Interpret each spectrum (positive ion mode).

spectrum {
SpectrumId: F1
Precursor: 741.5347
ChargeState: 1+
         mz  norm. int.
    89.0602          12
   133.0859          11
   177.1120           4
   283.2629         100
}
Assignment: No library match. Formula: undetermined. By mass alone: 89.0602 C4H9O2+. Observed at 496 s.

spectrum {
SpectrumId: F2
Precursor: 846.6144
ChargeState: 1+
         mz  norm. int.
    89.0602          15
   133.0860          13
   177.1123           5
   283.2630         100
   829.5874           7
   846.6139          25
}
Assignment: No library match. Formula: undetermined. By mass alone: 89.0602 C4H9O2+. Observed at 493 s.

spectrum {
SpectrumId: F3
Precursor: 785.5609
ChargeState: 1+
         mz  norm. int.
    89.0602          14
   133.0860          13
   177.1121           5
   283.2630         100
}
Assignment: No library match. Formula: undetermined. By mass alone: 89.0602 C4H9O2+. Observed at 495 s.

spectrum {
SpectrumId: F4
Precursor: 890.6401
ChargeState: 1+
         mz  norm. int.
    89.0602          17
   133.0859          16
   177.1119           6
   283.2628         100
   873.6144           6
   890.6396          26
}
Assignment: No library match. Formula: undetermined. By mass alone: 89.0602 C4H9O2+. Observed at 487 s.

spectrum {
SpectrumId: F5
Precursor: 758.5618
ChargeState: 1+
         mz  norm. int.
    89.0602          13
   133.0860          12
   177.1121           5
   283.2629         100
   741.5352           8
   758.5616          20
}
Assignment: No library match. Formula: undetermined. By mass alone: 89.0602 C4H9O2+. Observed at 490 s.

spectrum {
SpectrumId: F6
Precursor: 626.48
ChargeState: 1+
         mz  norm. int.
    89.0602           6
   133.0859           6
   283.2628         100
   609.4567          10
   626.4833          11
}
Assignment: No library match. Formula: undetermined. By mass alone: 89.0602 C4H9O2+. Observed at 495 s.

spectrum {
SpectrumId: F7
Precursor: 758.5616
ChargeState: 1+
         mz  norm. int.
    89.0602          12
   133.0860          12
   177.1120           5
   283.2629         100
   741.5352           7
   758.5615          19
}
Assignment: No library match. Formula: undetermined. By mass alone: 89.0602 C4H9O2+. Observed at 496 s.

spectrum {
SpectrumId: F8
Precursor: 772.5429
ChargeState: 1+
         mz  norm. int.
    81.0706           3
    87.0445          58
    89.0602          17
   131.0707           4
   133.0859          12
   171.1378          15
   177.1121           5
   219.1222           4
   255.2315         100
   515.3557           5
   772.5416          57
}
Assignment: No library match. Formula: undetermined. By mass alone: 89.0602 C4H9O2+, 87.0445 C4H7O2+. Observed at 481 s.

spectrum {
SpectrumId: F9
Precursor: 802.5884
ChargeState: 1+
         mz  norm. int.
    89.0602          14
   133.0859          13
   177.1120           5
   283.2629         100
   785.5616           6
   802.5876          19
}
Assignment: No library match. Formula: undetermined. By mass alone: 89.0602 C4H9O2+. Observed at 489 s.

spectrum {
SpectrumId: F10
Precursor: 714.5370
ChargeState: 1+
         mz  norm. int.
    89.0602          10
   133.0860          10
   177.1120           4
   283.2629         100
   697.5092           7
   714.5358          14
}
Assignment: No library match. Formula: undetermined. By mass alone: 89.0602 C4H9O2+. Observed at 491 s.

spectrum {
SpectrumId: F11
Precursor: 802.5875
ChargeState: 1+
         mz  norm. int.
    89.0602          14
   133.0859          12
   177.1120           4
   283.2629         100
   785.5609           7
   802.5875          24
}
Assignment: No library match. Formula: undetermined. By mass alone: 89.0602 C4H9O2+. Observed at 495 s.

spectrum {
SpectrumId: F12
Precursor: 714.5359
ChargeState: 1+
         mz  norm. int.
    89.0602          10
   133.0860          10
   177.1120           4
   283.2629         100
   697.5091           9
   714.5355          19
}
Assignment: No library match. Formula: undetermined. By mass alone: 89.0602 C4H9O2+. Observed at 502 s.

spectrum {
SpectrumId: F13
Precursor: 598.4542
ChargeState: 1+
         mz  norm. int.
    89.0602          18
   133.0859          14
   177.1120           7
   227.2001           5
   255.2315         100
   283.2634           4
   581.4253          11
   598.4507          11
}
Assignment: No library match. Formula: undetermined. By mass alone: 89.0602 C4H9O2+. Observed at 482 s.

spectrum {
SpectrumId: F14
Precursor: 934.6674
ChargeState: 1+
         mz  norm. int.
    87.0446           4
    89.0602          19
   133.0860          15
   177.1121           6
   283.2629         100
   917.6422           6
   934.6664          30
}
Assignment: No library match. Formula: undetermined. By mass alone: 89.0602 C4H9O2+. Observed at 491 s.

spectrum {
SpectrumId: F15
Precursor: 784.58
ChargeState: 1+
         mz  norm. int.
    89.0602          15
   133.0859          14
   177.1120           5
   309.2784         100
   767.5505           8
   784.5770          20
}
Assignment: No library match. Formula: undetermined. By mass alone: 89.0602 C4H9O2+. Observed at 497 s.

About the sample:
Organism or sample type: Homo sapiens
Instrument: Q Exactive
Material: feces
Method: Q Exactive
Study: AMG SeedGrant
